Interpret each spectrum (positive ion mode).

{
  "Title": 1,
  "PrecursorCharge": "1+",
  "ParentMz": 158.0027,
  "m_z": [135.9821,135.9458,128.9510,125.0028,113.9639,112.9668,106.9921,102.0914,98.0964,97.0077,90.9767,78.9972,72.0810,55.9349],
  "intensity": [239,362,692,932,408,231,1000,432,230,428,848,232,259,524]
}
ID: No formula scored well. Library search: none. Retention time: 4.3 min.

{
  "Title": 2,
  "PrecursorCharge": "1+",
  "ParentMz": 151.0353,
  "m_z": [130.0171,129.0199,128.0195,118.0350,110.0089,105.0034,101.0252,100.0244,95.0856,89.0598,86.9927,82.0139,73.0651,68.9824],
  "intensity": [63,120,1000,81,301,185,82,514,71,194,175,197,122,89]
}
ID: Probably not a sample metabolite as such: magnesium adduct ion, MgC5H7N2O2+. (p = 0.79). Retention time: 4.1 min.

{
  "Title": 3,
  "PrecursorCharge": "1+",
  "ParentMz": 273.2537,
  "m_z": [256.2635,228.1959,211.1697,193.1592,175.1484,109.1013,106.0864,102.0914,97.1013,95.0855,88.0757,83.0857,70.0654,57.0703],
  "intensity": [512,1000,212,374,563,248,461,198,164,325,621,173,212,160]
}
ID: Ion formula probably C15H33N2O2+. The call may need more than this one scan. (p = 0.71). Retention time: 4.2 min.
Peak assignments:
228.1959 C13H26NO2+ (loss of C2H7N)
109.1013 C8H13+
106.0864 C4H12NO2+
102.0914 C5H12NO+
97.1013 C7H13+
95.0855 C7H11+
88.0757 C4H10NO+
83.0857 C6H11+
70.0654 C4H8N+
57.0703 C4H9+

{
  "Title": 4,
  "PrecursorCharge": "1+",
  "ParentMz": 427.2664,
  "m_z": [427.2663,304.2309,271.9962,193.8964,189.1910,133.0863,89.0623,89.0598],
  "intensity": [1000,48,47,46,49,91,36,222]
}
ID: By mass alone: 133.0863 C6H13O3+, 89.0598 C4H9O2+. No formula scored well. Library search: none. Retention time: 4.1 min.

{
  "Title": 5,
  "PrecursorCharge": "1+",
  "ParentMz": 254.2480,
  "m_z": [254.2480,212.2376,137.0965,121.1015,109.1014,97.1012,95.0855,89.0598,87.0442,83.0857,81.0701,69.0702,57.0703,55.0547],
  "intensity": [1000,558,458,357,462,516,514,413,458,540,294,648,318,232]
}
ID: Likely formula C16H31NO ([M+H]+, ion C16H32NO+). (p = 0.81). Retention time: 4.4 min.
Peak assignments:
254.2480 precursor
212.2376 C14H30N+ (loss of C2H2O)
137.0965 C9H13O+
121.1015 C9H13+
109.1014 C8H13+
97.1012 C7H13+
95.0855 C7H11+
83.0857 C6H11+
81.0701 C6H9+
69.0702 C5H9+
57.0703 C4H9+
55.0547 C4H7+

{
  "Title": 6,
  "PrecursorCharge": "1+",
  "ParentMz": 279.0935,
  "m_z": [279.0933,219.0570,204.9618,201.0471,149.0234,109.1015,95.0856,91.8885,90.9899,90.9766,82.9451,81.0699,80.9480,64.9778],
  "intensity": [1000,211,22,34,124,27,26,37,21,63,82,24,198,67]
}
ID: The ion is C18H16OP+. Retention time: 4.1 min.

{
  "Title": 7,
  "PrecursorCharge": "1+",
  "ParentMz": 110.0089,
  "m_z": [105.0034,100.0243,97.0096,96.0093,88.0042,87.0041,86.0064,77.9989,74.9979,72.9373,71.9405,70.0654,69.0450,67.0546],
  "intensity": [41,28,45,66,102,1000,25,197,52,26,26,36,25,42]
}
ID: Probably not a sample metabolite as such: magnesium adduct ion, MgC3H4NO2+. (p = 0.94). Retention time: 4.1 min.

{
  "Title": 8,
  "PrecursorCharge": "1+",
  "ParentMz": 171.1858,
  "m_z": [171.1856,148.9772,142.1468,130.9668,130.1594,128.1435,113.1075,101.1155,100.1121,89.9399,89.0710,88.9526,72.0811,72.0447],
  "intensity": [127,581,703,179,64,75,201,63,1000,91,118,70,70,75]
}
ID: Likely formula C10H22N2 ([M+H]+, ion C10H23N2+). (p = 0.88). Retention time: 4.2 min.
Ranked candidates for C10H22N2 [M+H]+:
N,N,N',N'-tetraethylethene-1,2-diamine, CCN(C=CN(CC)CC)CC, p=0.17
something else, p=0.83
Peak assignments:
171.1856 precursor
130.1594 C8H20N+ (loss of C2H3N)
128.1435 C8H18N+ (loss of C2H5N)
113.1075 C6H13N2+ (loss of C4H10)
100.1121 C6H14N+ (loss of C4H9N)
72.0811 C4H10N+ (loss of C6H13N)

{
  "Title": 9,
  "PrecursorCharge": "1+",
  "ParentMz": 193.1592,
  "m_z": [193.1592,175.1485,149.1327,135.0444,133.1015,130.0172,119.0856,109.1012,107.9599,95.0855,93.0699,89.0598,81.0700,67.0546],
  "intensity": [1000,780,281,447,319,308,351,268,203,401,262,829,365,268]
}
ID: The ion is C13H21O+. A better scan would help confirm this. (p = 0.98). Retention time: 4.2 min.
Ranked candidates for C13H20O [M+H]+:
Ionone, CC(=O)C=CC1C(C)=CCCC1(C)C, p=0.13
something else, p=0.87
Peak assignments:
193.1592 precursor
175.1485 C13H19+ (loss of H2O)
149.1327 C11H17+ (loss of C2H4O)
133.1015 C10H13+ (loss of C3H8O)
119.0856 C9H11+ (loss of C4H10O)
109.1012 C8H13+ (loss of C5H8O)
95.0855 C7H11+ (loss of C6H10O)
93.0699 C7H9+
81.0700 C6H9+
67.0546 C5H7+

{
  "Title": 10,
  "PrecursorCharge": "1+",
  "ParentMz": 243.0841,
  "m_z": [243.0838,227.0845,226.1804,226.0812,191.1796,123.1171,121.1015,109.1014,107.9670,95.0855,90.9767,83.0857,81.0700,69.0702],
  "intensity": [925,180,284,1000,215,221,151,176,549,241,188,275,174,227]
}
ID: Ranked ion formulas (unconfirmed): C15H15OS+ (69% of fragment height). Assuming C15H15OS+: fragment formulas: 95.0855 C7H11+, 81.0700 C6H9+, 69.0702 C5H9+. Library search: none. Retention time: 4.3 min.

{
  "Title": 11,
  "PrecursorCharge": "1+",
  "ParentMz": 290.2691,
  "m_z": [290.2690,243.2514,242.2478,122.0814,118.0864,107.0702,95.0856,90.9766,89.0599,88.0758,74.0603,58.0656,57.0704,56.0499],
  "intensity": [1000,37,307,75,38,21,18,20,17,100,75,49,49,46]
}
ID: Likely formula C16H35NO3 ([M+H]+, ion C16H36NO3+). Likely class: Organonitrogen compounds. (p = 0.88). Retention time: 4.3 min.
Ranked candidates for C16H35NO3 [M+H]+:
N,N-bis(2-hydroxyethyl)dodecan-1-amine oxide, CCCCCCCCCCCC[N+]([O-])(CCO)CCO, p=0.49
something else, p=0.51
Peak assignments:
290.2690 precursor
242.2478 C15H32NO+ (loss of CH4O2)
122.0814 C4H12NO3+
118.0864 C5H12NO2+
107.0702 C4H11O3+
95.0856 C7H11+
88.0758 C4H10NO+
74.0603 C3H8NO+
58.0656 C3H8N+
57.0704 C4H9+
56.0499 C3H6N+

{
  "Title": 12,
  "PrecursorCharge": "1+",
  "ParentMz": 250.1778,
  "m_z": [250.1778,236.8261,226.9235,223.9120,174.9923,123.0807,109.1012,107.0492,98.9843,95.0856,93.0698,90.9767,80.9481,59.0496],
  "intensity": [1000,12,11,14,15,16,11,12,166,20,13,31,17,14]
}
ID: The ion is C13H25NNaO2+. Another ion of the same compound would help confirm this. Retention time: 4.2 min.

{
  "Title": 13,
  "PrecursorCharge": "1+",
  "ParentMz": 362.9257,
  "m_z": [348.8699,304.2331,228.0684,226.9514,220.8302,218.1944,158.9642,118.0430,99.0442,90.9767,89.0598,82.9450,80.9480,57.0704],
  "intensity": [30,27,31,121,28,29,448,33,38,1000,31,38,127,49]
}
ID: Probably not a sample metabolite as such: salt cluster ion, C5H5O10Na6+. (p = 0.94). Retention time: 4.3 min.

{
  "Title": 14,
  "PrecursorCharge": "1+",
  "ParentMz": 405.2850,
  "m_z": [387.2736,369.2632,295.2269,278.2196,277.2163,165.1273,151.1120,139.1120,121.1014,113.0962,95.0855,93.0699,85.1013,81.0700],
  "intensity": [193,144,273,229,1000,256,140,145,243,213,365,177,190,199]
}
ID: A weak lead: MG 18:1;O3, C21H40O7, [M+H]+. (p = 0.51). Retention time: 4.2 min.
Peak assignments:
387.2736 C21H39O6+ (loss of H2O)
369.2632 C21H37O5+ (loss of 2 H2O)
295.2269 C18H31O3+
277.2163 C18H29O2+
165.1273 C11H17O+
151.1120 C10H15O+
139.1120 C9H15O+
121.1014 C9H13+
113.0962 C7H13O+
95.0855 C7H11+
93.0699 C7H9+
85.1013 C6H13+
81.0700 C6H9+

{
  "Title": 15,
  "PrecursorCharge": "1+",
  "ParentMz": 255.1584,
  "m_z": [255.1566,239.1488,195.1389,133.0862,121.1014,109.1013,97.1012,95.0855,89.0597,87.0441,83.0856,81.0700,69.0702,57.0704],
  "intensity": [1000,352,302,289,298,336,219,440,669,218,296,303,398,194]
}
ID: Losses from the precursor: C6H10O4 to 109.1013. By mass alone: 133.0862 C6H13O3+, 121.1014 C9H13+, 109.1013 C8H13+, 97.1012 C7H13+, 95.0855 C7H11+, 89.0597 C4H9O2+, 87.0441 C4H7O2+, 83.0856 C6H11+, 81.0700 C6H9+, 69.0702 C5H9+, 57.0704 C4H9+. No formula scored well. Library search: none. Retention time: 4.3 min.

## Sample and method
Acquired on: Q Exactive
Study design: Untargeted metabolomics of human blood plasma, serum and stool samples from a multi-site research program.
Run type: blank
Title: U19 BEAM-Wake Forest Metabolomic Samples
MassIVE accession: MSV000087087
